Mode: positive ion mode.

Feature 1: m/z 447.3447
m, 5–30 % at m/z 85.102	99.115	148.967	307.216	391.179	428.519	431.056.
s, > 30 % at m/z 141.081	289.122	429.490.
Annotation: Tentative composition C28H47O4+. Much of the strong signal is not assigned to this ion. Observed at 52.6 min.

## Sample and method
Organism: Homo sapiens
Mass spectrometer: LTQ Orbitrap Velos
This injection: material: primary human airway epithelial cells; time: 36 h; treatment: mock infection; method: lipidomics LC-MS/MS positive mode, HSS T3 column, LTQ Orbitrap Velos
Dataset: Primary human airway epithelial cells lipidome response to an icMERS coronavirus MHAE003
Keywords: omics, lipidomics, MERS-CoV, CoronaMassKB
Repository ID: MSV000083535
